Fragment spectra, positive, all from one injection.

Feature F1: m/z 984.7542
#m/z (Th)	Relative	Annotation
199.1698	7	C12H23O2+
227.2015	100	C14H27O2+
228.2045	13
229.2072	2
255.2323	44	C16H31O2+
256.2349	7
271.2271	4
283.2639	92	C18H35O2+
284.2668	16
285.2674	2
299.2591	3
311.2968	6
312.2964	2
327.2894	3
359.2797	2
984.7520	23	C52H106NO15+ precursor
-> [M+NH4]+ of C52H102O15; a weak lead is CCCCCCCCCCCCCCCC(=O)OCCOCCOCCOCCOCCOCCOCCOCCOCCOCCOCCOCCOC(=O)CCCCCCCCCCC or something close to it. Confidence 0.67. Retention time: 568 s.
Chance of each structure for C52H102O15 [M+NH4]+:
  CCCCCCCCCCCCCCCC(=O)OCCOCCOCCOCCOCCOCCOCCOCCOCCOCCOCCOCCOC(=O)CCCCCCCCCCC (0.67)
  none of these (0.33)

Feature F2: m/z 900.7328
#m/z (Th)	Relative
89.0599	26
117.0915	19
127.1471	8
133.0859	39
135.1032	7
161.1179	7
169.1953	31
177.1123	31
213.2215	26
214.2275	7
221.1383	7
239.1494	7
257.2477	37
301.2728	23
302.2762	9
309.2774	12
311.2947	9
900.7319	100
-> Fragments with one fitting formula: 169.1953 C12H25+, 161.1179 C8H17O3+, 117.0915 C6H13O2+, 89.0599 C4H9O2+. Often a marker: 89.0599 (polyethylene glycol unit); isomers are possible. Retention time: 562 s.

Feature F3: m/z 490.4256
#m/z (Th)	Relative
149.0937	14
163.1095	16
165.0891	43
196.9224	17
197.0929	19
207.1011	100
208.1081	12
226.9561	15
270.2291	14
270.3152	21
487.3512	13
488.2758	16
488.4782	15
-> The ion is C31H56NO3+. Some main peaks are unassigned, so the spectrum may be mixed. Retention time: 587 s.

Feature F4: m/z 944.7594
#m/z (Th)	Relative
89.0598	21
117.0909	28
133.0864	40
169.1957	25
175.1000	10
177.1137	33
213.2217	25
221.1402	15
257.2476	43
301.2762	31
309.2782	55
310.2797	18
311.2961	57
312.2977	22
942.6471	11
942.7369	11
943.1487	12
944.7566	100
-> Fragments with one fitting formula: 169.1957 C12H25+, 133.0864 C6H13O3+, 89.0598 C4H9O2+. Often a marker: 133.0864 (polyethylene glycol unit), 89.0598 (polyethylene glycol unit); isomers are possible. Retention time: 560 s.

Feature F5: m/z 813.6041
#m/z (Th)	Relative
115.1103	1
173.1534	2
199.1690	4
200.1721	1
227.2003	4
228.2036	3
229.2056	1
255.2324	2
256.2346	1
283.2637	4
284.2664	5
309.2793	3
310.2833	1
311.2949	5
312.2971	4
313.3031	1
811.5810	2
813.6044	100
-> Ion formula probably C44H86NaO11+. Another ion of the same compound would help confirm this. Retention time: 579 s.

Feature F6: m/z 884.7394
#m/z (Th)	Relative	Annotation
89.0590	22
117.0926	9
133.0856	31
135.1014	10	C6H15O3+
177.1124	52
197.2265	25	C14H29+
213.2195	11
221.1397	26
241.2559	9
257.2482	18	C16H33O2+
258.2476	9
283.1742	10	C12H27O7+
283.2620	9	C18H35O2+
285.2799	27	C18H37O2+
301.2736	23	C18H37O3+
329.3065	14	C20H41O3+
882.6821	9
884.7372	100	C48H102NO12+ precursor
-> Ion formula probably C48H102NO12+. Confidence 0.58. Retention time: 596 s.
Chance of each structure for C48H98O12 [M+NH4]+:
  CCCCCCCCCCCCCCCCOCCOCCOCCOCCOCCOCCOCCOCCOCCOCCOCCOCCCCCCCCCC (0.15)
  CCCCCCCCCCCCCOCCOCCOCCOCCOCCOCCOCCOCCOCCOCCOCCOCCCCCCCCCCCCC (0.11)
  CCCCCCCCCCCCCCCCCCOCCOCCOCCOCCOCCOCCOCCOCCOCCOCCOCCOCCCCCCCC (0.04)
  none of these (0.70)

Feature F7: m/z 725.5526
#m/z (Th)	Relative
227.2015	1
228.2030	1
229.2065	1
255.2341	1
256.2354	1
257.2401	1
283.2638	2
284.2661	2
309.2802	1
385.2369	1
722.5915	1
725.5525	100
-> [M+Na]+ of C40H78O9; a weak lead is CCCCCCCCCCCCCCCC(=O)OCCOCCOCCOCCOCCOCCOC(=O)CCCCCCCCCCC or something close to it. Retention time: 583 s.

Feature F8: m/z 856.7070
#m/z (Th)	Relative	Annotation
89.0600	20
99.1165	18	C7H15+
117.0890	29
133.0858	45
169.1954	18	C12H25+
173.1524	13
177.1116	42
213.2215	16	C14H29O+
257.2477	46	C16H33O2+
301.2708	40
309.2796	97	C20H37O2+
310.2841	21
311.2938	95	C20H39O2+
312.2958	30
325.2765	19	C23H35N+•
326.2820	13
854.6010	20
856.7025	100	C46H98NO12+ precursor
-> Likely formula C46H94O12 ([M+NH4]+, ion C46H98NO12+). This scan alone may not settle the call. Confidence 0.84. Retention time: 567 s.
Chance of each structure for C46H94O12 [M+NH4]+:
  CCCCCCCCCCCCOCCOCCOCCOCCOCCOCCOCCOCCOCCOCCOCCOCCCCCCCCCCCC (0.30)
  none of these (0.70)

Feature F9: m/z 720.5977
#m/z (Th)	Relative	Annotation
95.0828	5
109.1008	5	C8H13+
199.1692	48	C12H23O2+
200.1727	8
227.2014	64	C14H27O2+
228.2040	12
247.2443	5
255.2322	34	C16H31O2+
283.2630	60	C18H35O2+
284.2662	13
285.2689	5
309.2797	10	C20H37O2+
311.2944	100	C20H39O2+
312.2988	23
313.2992	9
465.3343	6
717.5528	11
718.5609	7
-> [M+NH4]+ of C40H78O9; probably CCCCCCCCCCCCCCCC(=O)OCCOCCOCCOCCOCCOCCOC(=O)CCCCCCCCCCC or a near isomer. Confidence 0.72. Retention time: 586 s.

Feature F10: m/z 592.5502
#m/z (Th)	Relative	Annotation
85.1006	13	C6H13+
89.0592	65
97.1018	16	C7H13+
113.1320	15	C8H17+
117.0924	24
133.0860	100
169.1945	33	C12H25+
177.1117	96
195.1243	15
213.2208	45	C14H29O+
239.1480	97	C10H23O6+
240.1498	19
257.2485	64	C16H33O2+
301.2747	21	C18H37O3+
363.3085	17	C20H43O5+
407.3359	87	C22H47O6+
408.3429	15
592.5488	26	C34H74NO6+ precursor
-> Likely formula C34H70O6 ([M+NH4]+, ion C34H74NO6+). Confidence 0.74. Retention time: 588 s.
Chance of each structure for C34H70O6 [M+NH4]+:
  CCCCCCCCCCCCOCCOCCOCCOCCOCCOCCCCCCCCCCCC (0.49)
  none of these (0.51)

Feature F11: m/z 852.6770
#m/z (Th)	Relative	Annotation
177.1126	3
199.1703	95	C12H23O2+
200.1725	9
227.2016	100	C14H27O2+
228.2038	16
255.2325	31	C16H31O2+
256.2368	5
271.2267	2
283.2639	97	C18H35O2+
284.2674	21
309.2795	3
311.2954	98	C20H39O2+
312.2988	24
313.3011	4
852.6741	17	C46H94NO12+ precursor
-> [M+NH4]+ of C46H90O12; a weak lead is CCCCCCCCCCCCCCCCCC(=O)OCCOCCOCCOCCOCCOCCOCCOCCOCCOC(=O)CCCCCCCCC or something close to it. Confidence 0.54. Retention time: 577 s.
Chance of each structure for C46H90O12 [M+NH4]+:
  CCCCCCCCCCCCCCCCCC(=O)OCCOCCOCCOCCOCCOCCOCCOCCOCCOC(=O)CCCCCCCCC (0.54)
  CCCCCCCCCCCCCCCC(=O)OCCOCCOCCOCCOCCOCCOCCOCCOCCOC(=O)CCCCCCCCCCC (0.17)
  none of these (0.29)

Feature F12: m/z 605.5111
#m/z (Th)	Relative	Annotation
147.1174	2
227.1992	2
228.2010	2
291.1561	1
319.1873	3
320.1876	2
321.2402	8	C18H34NaO3+
322.2456	2
323.2569	57
324.2596	8
325.2652	2
346.2429	1
347.2196	32
348.2227	7
603.4064	3
603.4655	9
603.4899	9
605.5111	100	C36H70NaO5+ precursor
-> Likely formula C36H70O5 ([M+Na]+, ion C36H70NaO5+). Another ion of the same compound would help confirm this. Confidence 0.86. Retention time: 559 s.

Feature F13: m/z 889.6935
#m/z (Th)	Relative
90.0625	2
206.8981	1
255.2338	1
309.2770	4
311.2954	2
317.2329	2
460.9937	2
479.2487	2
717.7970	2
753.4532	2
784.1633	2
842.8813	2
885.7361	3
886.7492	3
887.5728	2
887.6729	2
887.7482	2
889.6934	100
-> Ion formula probably C48H98NaO12+. Another ion of the same compound would help confirm this. Retention time: 597 s.

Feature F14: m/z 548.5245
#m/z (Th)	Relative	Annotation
85.0999	14
89.0405	12
89.0588	38
99.1172	21	C7H15+
107.0707	14	C4H11O3+
113.1321	12	C8H17+
133.0870	75
151.0968	20	C6H15O4+
169.1948	17	C12H25+
177.1134	38
195.1235	100	C8H19O5+
196.1318	28
197.1293	13
257.2469	36	C16H33O2+
301.2711	20
363.3111	68	C20H43O5+
364.3127	16
531.4961	21	C32H67O5+
-> [M+NH4]+ of C32H66O5; a weak lead is 1-[2-[2-[2-(2-dodecoxyethoxy)ethoxy]ethoxy]ethoxy]dodecane, CCCCCCCCCCCCOCCOCCOCCOCCOCCCCCCCCCCCC or something close to it. Confidence 0.58. Retention time: 594 s.
Chance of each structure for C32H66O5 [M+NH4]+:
  1-[2-[2-[2-(2-dodecoxyethoxy)ethoxy]ethoxy]ethoxy]dodecane, CCCCCCCCCCCCOCCOCCOCCOCCOCCCCCCCCCCCC (0.58)
  none of these (0.42)

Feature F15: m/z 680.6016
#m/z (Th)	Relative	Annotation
85.1028	8
89.0594	29
117.0911	13	C6H13O2+
127.1496	9
133.0859	41
169.1960	34	C12H25+
170.1985	8
177.1132	34
213.2210	28	C14H29O+
221.1383	14
257.2477	48	C16H33O2+
258.2510	12
301.2739	32	C18H37O3+
327.2009	19	C14H31O8+
495.3885	24	C26H55O8+
496.3931	12
663.5742	10	C38H79O8+
680.6016	100	C38H82NO8+ precursor
-> [M+NH4]+ of C38H78O8; a weak lead is CCCCCCCCCCCCOCCOCCOCCOCCOCCOCCOCCOCCCCCCCCCCCC or something close to it. Class: Organooxygen compounds. Confidence 0.55. Retention time: 578 s.
Chance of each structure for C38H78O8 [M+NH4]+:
  CCCCCCCCCCCCOCCOCCOCCOCCOCCOCCOCCOCCCCCCCCCCCC (0.55)
  none of these (0.45)

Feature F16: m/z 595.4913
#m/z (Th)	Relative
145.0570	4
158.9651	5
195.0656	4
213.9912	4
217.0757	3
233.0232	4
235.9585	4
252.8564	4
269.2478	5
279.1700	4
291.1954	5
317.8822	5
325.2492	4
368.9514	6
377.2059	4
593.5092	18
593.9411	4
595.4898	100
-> Ion formula probably C34H68NaO6+. Another ion of the same compound would help confirm this. Retention time: 596 s.

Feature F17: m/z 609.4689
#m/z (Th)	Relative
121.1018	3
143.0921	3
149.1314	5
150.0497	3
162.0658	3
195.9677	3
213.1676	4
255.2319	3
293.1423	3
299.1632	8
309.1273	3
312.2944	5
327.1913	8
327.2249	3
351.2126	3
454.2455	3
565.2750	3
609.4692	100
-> Fragments with one fitting formula: 143.0921 C5H11N4O+, 121.1018 C9H13+. Retention time: 569 s.

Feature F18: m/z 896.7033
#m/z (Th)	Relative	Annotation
199.1703	12	C12H23O2+
227.2014	100	C14H27O2+
228.2046	13
255.2325	37	C16H31O2+
256.2361	6
283.2644	99	C18H35O2+
284.2673	17
311.2955	14	C20H39O2+
312.2994	3
896.7020	17	C48H98NO13+ precursor
-> [M+NH4]+ of C48H94O13; a weak lead is CCCCCCCCCCCCCCCC(=O)OCCOCCOCCOCCOCCOCCOCCOCCOCCOCCOC(=O)CCCCCCCCCCC or something close to it. Confidence 0.51. Retention time: 573 s.
Chance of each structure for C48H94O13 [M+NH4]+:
  CCCCCCCCCCCCCCCC(=O)OCCOCCOCCOCCOCCOCCOCCOCCOCCOCCOC(=O)CCCCCCCCCCC (0.33)
  CCCCCCCCCCCCCCCCCC(=O)OCCOCCOCCOCCOCCOCCOCCOCCOCCOCCOC(=O)CCCCCCCCC (0.29)
  none of these (0.38)

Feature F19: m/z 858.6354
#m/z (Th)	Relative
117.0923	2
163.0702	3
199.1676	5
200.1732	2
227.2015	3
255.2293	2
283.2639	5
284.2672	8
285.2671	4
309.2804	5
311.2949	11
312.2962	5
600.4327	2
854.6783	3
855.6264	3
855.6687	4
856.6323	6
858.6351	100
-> Ion formula probably C46H90NaO12+. What was isolated is the M+1 isotope of that ion. Retention time: 577 s.

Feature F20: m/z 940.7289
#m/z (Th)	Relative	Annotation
199.1692	3
227.2013	97	C14H27O2+
228.2046	11
255.2329	62	C16H31O2+
256.2359	10
271.2277	2
283.2643	100	C18H35O2+
284.2667	17
285.2694	3
311.2958	3
327.2887	2
940.7275	24	C50H102NO14+ precursor
-> [M+NH4]+ of C50H98O14; a weak lead is CCCCCCCCCCCCCCCC(=O)OCCOCCOCCOCCOCCOCCOCCOCCOCCOCCOCCOC(=O)CCCCCCCCCCC or something close to it. Confidence 0.62. Retention time: 570 s.
Chance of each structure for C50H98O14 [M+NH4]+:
  CCCCCCCCCCCCCCCC(=O)OCCOCCOCCOCCOCCOCCOCCOCCOCCOCCOCCOC(=O)CCCCCCCCCCC (0.62)
  none of these (0.38)

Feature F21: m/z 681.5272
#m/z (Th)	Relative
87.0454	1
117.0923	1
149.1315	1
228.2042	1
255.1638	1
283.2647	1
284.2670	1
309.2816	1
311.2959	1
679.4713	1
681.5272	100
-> The ion is C38H74NaO8+. Another ion of the same compound would help confirm this. Retention time: 589 s.

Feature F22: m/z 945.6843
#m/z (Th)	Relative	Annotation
227.2009	12	C14H27O2+
228.2051	6
229.2070	1
255.2325	9	C16H31O2+
256.2365	6
257.2383	2
283.2642	12	C18H35O2+
284.2668	7
285.2716	2
311.2949	1	C20H39O2+
312.2951	1
941.7289	3
942.7336	3
943.6614	1
943.7244	1
945.6846	100	C50H98NaO14+ precursor
-> [M+Na]+ of C50H98O14; a weak lead is CCCCCCCCCCCCCCCC(=O)OCCOCCOCCOCCOCCOCCOCCOCCOCCOCCOCCOC(=O)CCCCCCCCCCC or something close to it. Class: Glycerolipids. Another ion of the same compound would help confirm this. Confidence 0.57. Retention time: 570 s.

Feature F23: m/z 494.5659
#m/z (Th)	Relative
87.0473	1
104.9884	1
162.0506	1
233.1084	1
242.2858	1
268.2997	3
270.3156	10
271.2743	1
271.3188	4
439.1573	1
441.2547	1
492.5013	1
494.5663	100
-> [M]+ of C34H72N; a weak lead is Dihexadecyldimethylammonium, CCCCCCCCCCCCCCCC[N+](C)(C)CCCCCCCCCCCCCCCC or something close to it. Retention time: 589 s.

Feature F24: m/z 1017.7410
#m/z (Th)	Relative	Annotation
227.2017	23	C14H27O2+
228.2057	11
229.2074	3
255.2354	4
256.2353	5
271.2251	2	C16H31O3+
283.2631	3	C18H35O2+
309.2811	2
311.2552	2	C17H36NaO3+
311.2945	34	C20H39O2+
312.2984	21
313.2949	2
314.3110	2
319.2222	2
1013.7840	5
1014.7877	2
1015.7719	2
1017.7403	100	C54H106NaO15+ precursor
-> [M+Na]+ of C54H106O15; probably CCCCCCCCCCCCCCCCCC(=O)OCCOCCOCCOCCOCCOCCOCCOCCOCCOCCOCCOCCOC(=O)CCCCCCCCCCC or a near isomer. Class: Glycerolipids. Another ion of the same compound would help confirm this. Confidence 0.70. Retention time: 596 s.

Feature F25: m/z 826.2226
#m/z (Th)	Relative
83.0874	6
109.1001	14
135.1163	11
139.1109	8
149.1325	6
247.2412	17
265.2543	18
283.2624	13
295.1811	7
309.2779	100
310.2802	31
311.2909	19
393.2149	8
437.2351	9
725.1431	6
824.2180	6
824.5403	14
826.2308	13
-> Fragments with one fitting formula: 149.1325 C11H17+, 135.1163 C10H15+. Retention time: 562 s.

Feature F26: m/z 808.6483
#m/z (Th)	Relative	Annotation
133.0846	3
173.1523	4
177.1096	3
199.1693	84	C12H23O2+
200.1729	8
227.2003	78	C14H27O2+
228.2037	11
255.2319	21	C16H31O2+
256.2352	6
283.2627	80	C18H35O2+
284.2679	16
285.2692	3
309.2788	14	C20H37O2+
311.2938	100	C20H39O2+
312.2972	29
313.3038	4
377.2102	2
808.6455	16	C44H90NO11+ precursor
-> Likely formula C44H86O11 ([M+NH4]+, ion C44H90NO11+). This scan alone may not settle the call. Confidence 0.80. Retention time: 580 s.
Chance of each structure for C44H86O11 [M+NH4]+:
  CCCCCCCCCCCCCCCC(=O)OCCOCCOCCOCCOCCOCCOCCOCCOC(=O)CCCCCCCCCCC (0.45)
  CCCCCCCCCCCCCCCCCC(=O)OCCOCCOCCOCCOCCOCCOCCOCCOC(=O)CCCCCCCCC (0.03)
  none of these (0.52)

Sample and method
Organism: Homo sapiens
Acquired on: maXis
Preparation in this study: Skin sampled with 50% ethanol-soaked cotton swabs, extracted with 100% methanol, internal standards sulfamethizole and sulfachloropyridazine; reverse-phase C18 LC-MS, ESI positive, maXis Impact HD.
Run details: clinical group: transplant recipients, chronic illness; method: reverse phase C18, ESI positive, maXis Impact HD; side: Right; material: face skin swab; time: clinic visit; extract: methanol 100%; treatment: immunosuppressant therapy after organ transplant
Study: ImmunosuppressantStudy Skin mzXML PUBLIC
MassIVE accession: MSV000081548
